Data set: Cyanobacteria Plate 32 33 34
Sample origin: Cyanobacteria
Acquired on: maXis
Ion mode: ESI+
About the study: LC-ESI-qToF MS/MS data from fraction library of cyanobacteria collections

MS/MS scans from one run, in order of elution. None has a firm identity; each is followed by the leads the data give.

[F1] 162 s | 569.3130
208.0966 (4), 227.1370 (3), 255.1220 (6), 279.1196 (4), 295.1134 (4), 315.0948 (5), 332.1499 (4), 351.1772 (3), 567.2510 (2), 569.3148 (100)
Best ion formula, uncertain: C24H50NaO13+. Another ion of the same compound would help confirm this.

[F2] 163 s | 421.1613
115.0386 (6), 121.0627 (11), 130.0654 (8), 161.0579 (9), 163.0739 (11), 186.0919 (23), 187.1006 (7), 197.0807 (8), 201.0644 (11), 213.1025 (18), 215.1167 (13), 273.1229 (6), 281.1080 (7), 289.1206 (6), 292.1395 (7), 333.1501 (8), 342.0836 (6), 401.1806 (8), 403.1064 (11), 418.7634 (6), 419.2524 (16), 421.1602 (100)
Low-mass fragments fit 130.0654 C9H8N+, 115.0386 C5H7O3+. Commonly read as 130.0654 (indole methylene), though other structures fit.

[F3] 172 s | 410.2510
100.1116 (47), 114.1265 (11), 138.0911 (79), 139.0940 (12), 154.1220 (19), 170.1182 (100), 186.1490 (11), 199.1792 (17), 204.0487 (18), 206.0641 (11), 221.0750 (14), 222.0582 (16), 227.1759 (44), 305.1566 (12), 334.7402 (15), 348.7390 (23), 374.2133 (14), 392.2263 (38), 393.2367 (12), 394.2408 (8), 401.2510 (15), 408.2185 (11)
Low-mass fragments fit 170.1182 C9H16NO2+, 114.1265 C7H16N+, 100.1116 C6H14N+.

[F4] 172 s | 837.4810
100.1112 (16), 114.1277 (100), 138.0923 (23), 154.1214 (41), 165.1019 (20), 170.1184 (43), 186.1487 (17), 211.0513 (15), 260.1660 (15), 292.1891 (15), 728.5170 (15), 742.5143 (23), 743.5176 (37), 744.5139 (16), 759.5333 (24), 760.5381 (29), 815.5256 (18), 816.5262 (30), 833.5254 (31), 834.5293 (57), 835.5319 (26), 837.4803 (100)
Low-mass fragments fit 170.1184 C9H16NO2+, 138.0923 C8H12NO+, 114.1277 C7H16N+, 100.1112 C6H14N+.

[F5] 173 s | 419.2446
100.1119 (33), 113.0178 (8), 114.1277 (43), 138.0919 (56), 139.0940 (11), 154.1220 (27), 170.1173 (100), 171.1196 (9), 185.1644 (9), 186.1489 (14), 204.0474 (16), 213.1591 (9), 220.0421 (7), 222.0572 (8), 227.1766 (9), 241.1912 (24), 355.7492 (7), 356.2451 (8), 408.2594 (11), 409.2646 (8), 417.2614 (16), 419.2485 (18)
Low-mass fragments fit 138.0919 C8H12NO+, 114.1277 C7H16N+, 100.1119 C6H14N+.

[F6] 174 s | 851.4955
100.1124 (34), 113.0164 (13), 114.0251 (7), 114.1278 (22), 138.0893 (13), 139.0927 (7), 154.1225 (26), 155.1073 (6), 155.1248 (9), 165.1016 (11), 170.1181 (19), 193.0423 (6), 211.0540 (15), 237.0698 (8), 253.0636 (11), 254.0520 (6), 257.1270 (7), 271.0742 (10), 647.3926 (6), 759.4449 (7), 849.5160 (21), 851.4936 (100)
Low-mass fragments fit 170.1181 C9H16NO2+, 155.1073 C9H15O2+, 114.1278 C7H16N+, 100.1124 C6H14N+.

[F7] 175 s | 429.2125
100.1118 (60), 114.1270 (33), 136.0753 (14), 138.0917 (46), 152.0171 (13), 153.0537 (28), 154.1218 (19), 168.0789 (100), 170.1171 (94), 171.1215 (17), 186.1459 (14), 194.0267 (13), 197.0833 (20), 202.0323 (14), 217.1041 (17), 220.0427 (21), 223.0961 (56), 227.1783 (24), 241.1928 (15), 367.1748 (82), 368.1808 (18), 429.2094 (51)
Low-mass fragments fit 138.0917 C8H12NO+, 114.1270 C7H16N+, 100.1118 C6H14N+.

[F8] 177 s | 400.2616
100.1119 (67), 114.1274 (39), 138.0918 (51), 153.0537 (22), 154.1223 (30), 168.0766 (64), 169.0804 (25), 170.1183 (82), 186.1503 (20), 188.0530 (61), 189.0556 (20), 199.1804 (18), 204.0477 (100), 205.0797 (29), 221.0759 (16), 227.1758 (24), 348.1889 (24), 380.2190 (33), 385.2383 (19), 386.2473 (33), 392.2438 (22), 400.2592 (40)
Low-mass fragments fit 170.1183 C9H16NO2+, 138.0918 C8H12NO+, 114.1274 C7H16N+, 100.1119 C6H14N+.

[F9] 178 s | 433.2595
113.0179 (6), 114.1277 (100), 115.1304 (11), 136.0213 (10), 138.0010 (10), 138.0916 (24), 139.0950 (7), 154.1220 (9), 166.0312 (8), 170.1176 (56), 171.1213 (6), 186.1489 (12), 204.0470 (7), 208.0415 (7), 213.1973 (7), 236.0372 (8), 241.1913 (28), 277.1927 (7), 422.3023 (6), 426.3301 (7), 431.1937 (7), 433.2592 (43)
Low-mass fragments fit 138.0916 C8H12NO+, 114.1277 C7H16N+.

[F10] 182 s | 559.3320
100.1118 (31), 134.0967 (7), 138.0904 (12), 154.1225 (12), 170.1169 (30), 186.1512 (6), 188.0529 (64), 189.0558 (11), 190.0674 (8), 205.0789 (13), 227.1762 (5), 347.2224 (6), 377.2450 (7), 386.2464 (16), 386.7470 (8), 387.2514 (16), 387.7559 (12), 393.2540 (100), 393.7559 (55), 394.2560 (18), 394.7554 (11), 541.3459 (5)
[M+H]+ of C30H46N4O4S; a weak lead is CCC(C)C(NC)C(CC(=O)N1CCCC1C(OC)C(C)C(=O)NC(Cc1ccccc1)c1nccs1)OC or something close to it.
Assigned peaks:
m/z 387.2514 C24H35O4+
m/z 227.1762 C12H23N2O2+
m/z 205.0789 C11H13N2S+
m/z 190.0674 C11H12NS+
m/z 188.0529 C11H10NS+
m/z 170.1169 C9H16NO2+
m/z 154.1225 C9H16NO+
m/z 138.0904 C8H12NO+
m/z 134.0967 C9H12N+
m/z 100.1118 C6H14N+

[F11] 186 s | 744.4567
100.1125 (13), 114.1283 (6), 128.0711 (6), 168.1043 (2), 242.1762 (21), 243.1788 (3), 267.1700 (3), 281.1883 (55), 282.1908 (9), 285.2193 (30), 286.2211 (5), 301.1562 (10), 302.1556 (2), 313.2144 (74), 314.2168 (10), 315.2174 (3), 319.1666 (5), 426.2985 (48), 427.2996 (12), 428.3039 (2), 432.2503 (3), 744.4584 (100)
Low-mass fragments fit 128.0711 C6H10NO2+, 114.1283 C7H16N+, 100.1125 C6H14N+.

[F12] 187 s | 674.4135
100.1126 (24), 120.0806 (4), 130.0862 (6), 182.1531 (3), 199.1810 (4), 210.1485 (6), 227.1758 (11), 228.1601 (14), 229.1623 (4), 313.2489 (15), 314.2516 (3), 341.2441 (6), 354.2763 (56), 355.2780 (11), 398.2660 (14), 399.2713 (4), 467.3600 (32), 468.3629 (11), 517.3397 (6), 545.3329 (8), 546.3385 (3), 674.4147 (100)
Ion C35H56N5O8+, likely [M+H]+ of C35H55N5O8; structure open. This scan alone may not settle the call.
Assigned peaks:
m/z 674.4147 C35H56N5O8+ precursor
m/z 545.3329 C29H45N4O6+
m/z 341.2441 C18H33N2O4+
m/z 313.2489 C17H33N2O3+
m/z 228.1601 C12H22NO3+
m/z 227.1758 C12H23N2O2+
m/z 210.1485 C12H20NO2+
m/z 199.1810 C11H23N2O+
m/z 182.1531 C11H20NO+
m/z 130.0862 C6H12NO2+
m/z 120.0806 C8H10N+
m/z 100.1126 C6H14N+

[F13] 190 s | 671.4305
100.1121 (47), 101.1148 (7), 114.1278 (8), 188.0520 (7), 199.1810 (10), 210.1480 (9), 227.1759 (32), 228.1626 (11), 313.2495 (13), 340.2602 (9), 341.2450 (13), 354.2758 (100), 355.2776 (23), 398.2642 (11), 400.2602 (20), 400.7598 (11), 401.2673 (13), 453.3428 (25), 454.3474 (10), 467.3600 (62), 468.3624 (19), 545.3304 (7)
Low-mass fragments fit 114.1278 C7H16N+, 100.1121 C6H14N+.

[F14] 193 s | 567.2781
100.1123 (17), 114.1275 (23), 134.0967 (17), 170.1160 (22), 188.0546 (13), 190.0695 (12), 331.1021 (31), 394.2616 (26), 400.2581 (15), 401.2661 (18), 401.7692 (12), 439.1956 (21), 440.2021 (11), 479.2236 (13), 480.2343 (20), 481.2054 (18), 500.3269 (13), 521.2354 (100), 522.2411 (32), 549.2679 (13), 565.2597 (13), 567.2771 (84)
Candidate ion formulas, none certain: C31H37F2N4O4+ (92% of fragment height). Precursor loses H2O to 549.2679, C2H6O to 521.2354. Low-mass fragments fit 134.0967 C9H12N+, 114.1275 C7H16N+, 100.1123 C6H14N+.

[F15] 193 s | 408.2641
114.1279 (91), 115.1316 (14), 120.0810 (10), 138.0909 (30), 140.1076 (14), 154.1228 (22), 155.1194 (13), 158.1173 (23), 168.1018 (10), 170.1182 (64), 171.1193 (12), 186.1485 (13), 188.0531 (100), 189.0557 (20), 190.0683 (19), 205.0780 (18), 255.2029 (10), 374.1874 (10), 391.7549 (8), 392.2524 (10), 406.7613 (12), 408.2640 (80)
Low-mass fragments fit 170.1182 C9H16NO2+, 140.1076 C8H14NO+, 120.0810 C8H10N+, 114.1279 C7H16N+.

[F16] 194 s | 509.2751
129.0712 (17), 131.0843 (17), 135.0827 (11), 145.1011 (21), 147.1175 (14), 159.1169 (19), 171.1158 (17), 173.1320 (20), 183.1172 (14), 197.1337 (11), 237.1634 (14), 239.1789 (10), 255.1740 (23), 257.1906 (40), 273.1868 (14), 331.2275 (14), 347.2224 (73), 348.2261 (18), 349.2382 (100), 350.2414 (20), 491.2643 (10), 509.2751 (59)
Best ion formula, uncertain: C27H41O9+.
Assigned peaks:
m/z 509.2751 C27H41O9+ precursor
m/z 491.2643 C27H39O8+
m/z 349.2382 C21H33O4+
m/z 347.2224 C21H31O4+
m/z 331.2275 C21H31O3+
m/z 257.1906 C18H25O+
m/z 255.1740 C18H23O+
m/z 239.1789 C18H23+
m/z 237.1634 C18H21+
m/z 197.1337 C15H17+
m/z 183.1172 C14H15+
m/z 173.1320 C13H17+
m/z 171.1158 C13H15+
m/z 159.1169 C12H15+
m/z 147.1175 C11H15+
m/z 145.1011 C11H13+
m/z 131.0843 C10H11+

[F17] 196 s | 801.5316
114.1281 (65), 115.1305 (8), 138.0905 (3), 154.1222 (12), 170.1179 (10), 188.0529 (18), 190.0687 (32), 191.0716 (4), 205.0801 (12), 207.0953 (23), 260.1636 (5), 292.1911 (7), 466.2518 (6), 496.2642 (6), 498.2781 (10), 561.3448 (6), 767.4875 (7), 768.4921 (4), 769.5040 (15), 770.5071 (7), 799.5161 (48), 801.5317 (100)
Precursor loses CH4O to 769.5040. Low-mass fragments fit 170.1179 C9H16NO2+, 114.1281 C7H16N+.

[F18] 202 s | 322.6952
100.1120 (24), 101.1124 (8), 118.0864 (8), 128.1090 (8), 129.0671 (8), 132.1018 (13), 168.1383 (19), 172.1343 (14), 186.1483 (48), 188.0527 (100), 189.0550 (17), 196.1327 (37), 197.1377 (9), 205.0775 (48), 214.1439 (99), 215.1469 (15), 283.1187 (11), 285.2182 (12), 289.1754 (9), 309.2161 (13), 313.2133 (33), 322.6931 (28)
Low-mass fragments fit 118.0864 C5H12NO2+, 100.1120 C6H14N+.

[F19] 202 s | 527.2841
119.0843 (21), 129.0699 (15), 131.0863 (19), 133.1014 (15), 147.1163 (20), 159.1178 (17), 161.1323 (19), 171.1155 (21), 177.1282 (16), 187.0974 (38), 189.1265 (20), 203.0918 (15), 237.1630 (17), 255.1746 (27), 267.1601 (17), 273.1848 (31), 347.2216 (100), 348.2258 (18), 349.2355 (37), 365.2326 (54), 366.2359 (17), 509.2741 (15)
Best ion formula, uncertain: C27H43O10+.
Assigned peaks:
m/z 509.2741 C27H41O9+
m/z 365.2326 C21H33O5+
m/z 349.2355 C21H33O4+
m/z 347.2216 C21H31O4+
m/z 273.1848 C18H25O2+
m/z 267.1601 C15H23O4+
m/z 255.1746 C18H23O+
m/z 237.1630 C18H21+
m/z 203.0918 C9H15O5+
m/z 189.1265 C13H17O+
m/z 187.0974 C9H15O4+
m/z 177.1282 C12H17O+
m/z 161.1323 C12H17+
m/z 159.1178 C12H15+
m/z 147.1163 C11H15+
m/z 133.1014 C10H13+
m/z 131.0863 C10H11+
m/z 129.0699 C10H9+

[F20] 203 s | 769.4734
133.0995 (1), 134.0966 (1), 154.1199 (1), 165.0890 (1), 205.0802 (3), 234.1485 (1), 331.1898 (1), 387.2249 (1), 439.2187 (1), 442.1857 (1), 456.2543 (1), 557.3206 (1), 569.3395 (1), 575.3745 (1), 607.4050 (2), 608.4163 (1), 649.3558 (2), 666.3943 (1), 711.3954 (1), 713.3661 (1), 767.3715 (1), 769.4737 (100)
Ion C40H66N4NaO9+, likely [M+Na]+ of C40H66N4O9; structure open. Another ion of the same compound would help confirm this.
Assigned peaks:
m/z 769.4737 C40H66N4NaO9+ precursor
m/z 711.3954 C36H56N4NaO9+
m/z 666.3943 C37H57NNaO8+
m/z 456.2543 C21H39NNaO8+
m/z 234.1485 C14H20NO2+
m/z 205.0802 C5H14N2NaO5+
m/z 165.0890 C8H14NaO2+
m/z 154.1199 C7H17NNaO+
m/z 134.0966 C9H12N+

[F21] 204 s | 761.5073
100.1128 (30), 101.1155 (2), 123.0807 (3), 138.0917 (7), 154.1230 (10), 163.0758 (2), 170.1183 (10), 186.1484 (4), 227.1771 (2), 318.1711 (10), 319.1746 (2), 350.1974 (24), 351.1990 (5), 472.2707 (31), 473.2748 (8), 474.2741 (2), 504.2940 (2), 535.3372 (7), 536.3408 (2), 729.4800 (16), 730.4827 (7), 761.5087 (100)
Ion C41H69N4O9+, likely [M+H]+ of C41H68N4O9; structure open.
Possible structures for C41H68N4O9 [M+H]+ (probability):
CCC(C)C(C(CC(=O)N1CCCC1C(OC)C(C)C(=O)OC(Cc1ccccc1)C(=O)OC)OC)N(C)C(=O)C(NC(=O)C(C(C)C)N(C)C)C(C)C (in silico), p=0.16
other, p=0.84
Assigned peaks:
m/z 761.5087 C41H69N4O9+ precursor
m/z 729.4800 C40H65N4O8+
m/z 535.3372 C29H47N2O7+
m/z 472.2707 C27H38NO6+
m/z 350.1974 C19H28NO5+
m/z 318.1711 C18H24NO4+
m/z 186.1484 C10H20NO2+
m/z 170.1183 C9H16NO2+
m/z 163.0758 C10H11O2+
m/z 154.1230 C9H16NO+
m/z 138.0917 C8H12NO+
m/z 123.0807 C8H11O+
m/z 100.1128 C6H14N+

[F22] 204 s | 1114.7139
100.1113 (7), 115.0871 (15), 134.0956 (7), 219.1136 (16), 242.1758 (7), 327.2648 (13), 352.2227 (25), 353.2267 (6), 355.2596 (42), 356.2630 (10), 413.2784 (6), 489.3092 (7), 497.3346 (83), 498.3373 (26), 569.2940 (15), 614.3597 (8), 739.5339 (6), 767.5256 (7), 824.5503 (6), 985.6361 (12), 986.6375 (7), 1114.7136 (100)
Low-mass fragments fit 115.0871 C5H11N2O+, 100.1113 C6H14N+.
